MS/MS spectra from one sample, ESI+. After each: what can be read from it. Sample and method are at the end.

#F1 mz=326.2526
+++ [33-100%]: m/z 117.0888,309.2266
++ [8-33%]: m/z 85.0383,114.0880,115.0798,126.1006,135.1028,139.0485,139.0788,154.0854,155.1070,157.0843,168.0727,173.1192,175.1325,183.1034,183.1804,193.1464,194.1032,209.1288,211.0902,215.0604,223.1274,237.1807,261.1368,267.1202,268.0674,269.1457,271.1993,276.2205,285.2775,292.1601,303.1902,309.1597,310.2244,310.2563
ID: Mass differences fit NH3 to 309.2266. No formula scored well. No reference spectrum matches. Observed at 72 s.

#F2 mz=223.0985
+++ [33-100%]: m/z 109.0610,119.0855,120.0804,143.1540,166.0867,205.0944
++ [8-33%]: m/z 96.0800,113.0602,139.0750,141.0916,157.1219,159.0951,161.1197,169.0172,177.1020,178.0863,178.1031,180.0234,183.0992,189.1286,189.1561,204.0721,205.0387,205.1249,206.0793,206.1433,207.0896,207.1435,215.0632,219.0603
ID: Small ions: 141.0916 C8H13O2+, 120.0804 C8H10N+, 119.0855 C9H11+, 113.0602 C6H9O2+. Commonly read as 120.0804 (phenylalanine immonium), though other structures fit. No formula scored well. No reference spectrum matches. Observed at 64 s.

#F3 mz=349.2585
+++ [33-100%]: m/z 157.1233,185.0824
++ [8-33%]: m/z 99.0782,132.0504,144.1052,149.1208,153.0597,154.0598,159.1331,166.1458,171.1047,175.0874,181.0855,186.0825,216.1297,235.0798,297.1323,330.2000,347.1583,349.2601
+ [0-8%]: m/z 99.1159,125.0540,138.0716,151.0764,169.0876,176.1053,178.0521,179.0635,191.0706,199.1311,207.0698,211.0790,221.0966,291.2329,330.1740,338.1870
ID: Small ions: 157.1233 C9H17O2+, 99.1159 C7H15+. No formula scored well. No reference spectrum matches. Observed at 97 s.

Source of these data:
Organism listed for the study: Homo sapiens
Acquired on: maXis
Preparation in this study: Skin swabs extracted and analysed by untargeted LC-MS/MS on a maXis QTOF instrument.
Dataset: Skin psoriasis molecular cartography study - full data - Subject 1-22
Tags: Skin, Psoriasis
